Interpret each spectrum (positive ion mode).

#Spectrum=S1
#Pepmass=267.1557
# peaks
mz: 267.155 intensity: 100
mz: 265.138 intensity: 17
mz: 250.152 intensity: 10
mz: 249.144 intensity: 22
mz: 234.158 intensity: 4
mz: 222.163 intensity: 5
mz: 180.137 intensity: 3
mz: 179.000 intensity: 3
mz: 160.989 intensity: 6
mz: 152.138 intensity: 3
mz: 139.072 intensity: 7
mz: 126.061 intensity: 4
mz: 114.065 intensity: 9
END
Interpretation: The ion is C13H24NaO4+. A better scan would help confirm this. Eluted at 3.4 min.

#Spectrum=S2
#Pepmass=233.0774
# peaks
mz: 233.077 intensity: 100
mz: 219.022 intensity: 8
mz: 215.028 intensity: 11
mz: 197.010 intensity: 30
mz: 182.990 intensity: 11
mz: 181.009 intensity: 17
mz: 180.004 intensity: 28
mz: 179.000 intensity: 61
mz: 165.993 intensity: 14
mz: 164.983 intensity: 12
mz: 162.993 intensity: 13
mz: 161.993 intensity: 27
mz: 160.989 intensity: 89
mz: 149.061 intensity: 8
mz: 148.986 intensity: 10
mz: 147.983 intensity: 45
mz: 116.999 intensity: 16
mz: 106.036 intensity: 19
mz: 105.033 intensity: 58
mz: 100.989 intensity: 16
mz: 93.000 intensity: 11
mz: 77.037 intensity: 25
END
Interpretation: The ion is C11H14NaO4+. Some main peaks are unassigned, so the spectrum may be mixed. Eluted at 3.7 min.

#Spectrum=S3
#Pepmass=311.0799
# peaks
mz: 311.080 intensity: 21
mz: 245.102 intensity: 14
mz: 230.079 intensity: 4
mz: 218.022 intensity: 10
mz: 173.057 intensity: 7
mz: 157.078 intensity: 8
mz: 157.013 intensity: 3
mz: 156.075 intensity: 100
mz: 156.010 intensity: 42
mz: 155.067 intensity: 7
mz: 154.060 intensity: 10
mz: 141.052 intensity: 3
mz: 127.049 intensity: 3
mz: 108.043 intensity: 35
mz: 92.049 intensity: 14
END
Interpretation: [M+H]+ of C12H14N4O4S, probably Sulfadimethoxine, COc1cc(NS(=O)(=O)c2ccc(N)cc2)nc(OC)n1. Likely class: Benzene and substituted derivatives. Estimated probability 0.79. Eluted at 3.9 min.
Structure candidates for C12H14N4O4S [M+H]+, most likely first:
- Sulfadimethoxine, COc1cc(NS(=O)(=O)c2ccc(N)cc2)nc(OC)n1 79%
- sulphamoprine, COc1cc(OC)nc(NS(=O)(=O)c2ccc(N)cc2)n1 9%
- Sulfadoxine, COc1ncnc(NS(=O)(=O)c2ccc(N)cc2)c1OC 5%
- none of these 7%
Peak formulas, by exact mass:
- 92.049 = C6H6N+ (piece *c1ccc(N)cc1)
- 154.060 = C6H8N3O2+ (piece *Nc1cc(OC)nc(OC)n1)
- 156.075 = C6H10N3O2+ (piece *Nc1cc(OC)nc(OC)n1)
- 173.057 = C6H9N2O4+ (loss of C6H6N2S)
- 245.102 = C12H13N4O2+ (loss of H2O2S)
- 311.080 = C12H15N4O4S+ (precursor)

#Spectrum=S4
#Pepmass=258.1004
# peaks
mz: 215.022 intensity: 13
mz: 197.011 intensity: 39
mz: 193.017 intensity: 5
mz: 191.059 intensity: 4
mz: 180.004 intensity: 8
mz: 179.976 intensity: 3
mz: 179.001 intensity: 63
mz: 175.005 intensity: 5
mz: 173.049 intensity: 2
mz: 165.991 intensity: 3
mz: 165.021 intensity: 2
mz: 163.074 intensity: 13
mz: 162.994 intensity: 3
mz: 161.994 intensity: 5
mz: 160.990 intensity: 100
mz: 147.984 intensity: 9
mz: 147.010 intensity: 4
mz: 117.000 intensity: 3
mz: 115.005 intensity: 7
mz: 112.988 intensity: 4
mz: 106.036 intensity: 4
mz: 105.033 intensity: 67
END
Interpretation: Reads as metal adduct ion. Estimated probability 0.55. Eluted at 4.6 min.

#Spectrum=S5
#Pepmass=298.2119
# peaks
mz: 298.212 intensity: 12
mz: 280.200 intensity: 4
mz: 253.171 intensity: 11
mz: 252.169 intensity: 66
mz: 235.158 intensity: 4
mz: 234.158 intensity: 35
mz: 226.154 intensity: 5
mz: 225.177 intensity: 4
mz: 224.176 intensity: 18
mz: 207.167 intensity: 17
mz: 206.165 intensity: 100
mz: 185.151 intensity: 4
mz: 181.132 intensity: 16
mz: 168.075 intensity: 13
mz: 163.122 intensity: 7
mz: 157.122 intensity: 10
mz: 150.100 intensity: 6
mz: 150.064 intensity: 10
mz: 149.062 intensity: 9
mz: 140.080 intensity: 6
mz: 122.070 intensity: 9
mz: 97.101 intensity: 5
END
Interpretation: Likely formula C15H27N3O3 ([M+H]+, ion C15H28N3O3+). Estimated probability 0.76. Eluted at 4.1 min.
Peak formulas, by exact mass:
- 97.101 = C7H13+
- 157.122 = C9H17O2+ (loss of C6H11N3O)
- 163.122 = C10H15N2+ (loss of C5H13NO3)
- 206.165 = C12H20N3+ (loss of C3H8O3)
- 224.176 = C12H22N3O+ (loss of C3H6O2)
- 226.154 = C11H20N3O2+ (loss of C4H8O)
- 234.158 = C13H20N3O+ (loss of C2H8O2)
- 252.169 = C13H22N3O2+ (loss of C2H6O)
- 298.212 = C15H28N3O3+ (precursor)

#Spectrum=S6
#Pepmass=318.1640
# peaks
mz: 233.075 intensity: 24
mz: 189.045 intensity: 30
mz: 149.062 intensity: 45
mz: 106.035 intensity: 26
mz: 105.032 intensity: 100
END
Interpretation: Ranked ion formulas (unconfirmed): C18H25NO2P+ (84% of fragment height). Eluted at 3.4 min.

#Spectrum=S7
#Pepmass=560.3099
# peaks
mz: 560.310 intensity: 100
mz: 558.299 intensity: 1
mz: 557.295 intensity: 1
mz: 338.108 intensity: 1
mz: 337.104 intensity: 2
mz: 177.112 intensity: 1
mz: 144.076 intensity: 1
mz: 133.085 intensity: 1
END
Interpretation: Tentative composition C27H46NO11+. A better scan would help confirm this. Estimated probability 0.76. Eluted at 4.0 min.
Peak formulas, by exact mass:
- 133.085 = C6H13O3+
- 177.112 = C8H17O4+
- 560.310 = C27H46NO11+ (precursor)

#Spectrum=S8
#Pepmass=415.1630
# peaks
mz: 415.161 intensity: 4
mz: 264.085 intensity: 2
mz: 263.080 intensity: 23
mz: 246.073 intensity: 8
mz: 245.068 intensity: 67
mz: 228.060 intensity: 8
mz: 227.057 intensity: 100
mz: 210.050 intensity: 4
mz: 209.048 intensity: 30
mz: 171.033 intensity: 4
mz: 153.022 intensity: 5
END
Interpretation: Ranked ion formulas (unconfirmed): C20H23N4O6+ (100% of fragment height). Eluted at 3.6 min.

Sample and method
Source: Homo sapiens
Instrument: maXis
Method: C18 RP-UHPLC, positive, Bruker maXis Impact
Material: vaginal swab
Clinical group: pregnant
Treatment: after probiotic supplement
Title: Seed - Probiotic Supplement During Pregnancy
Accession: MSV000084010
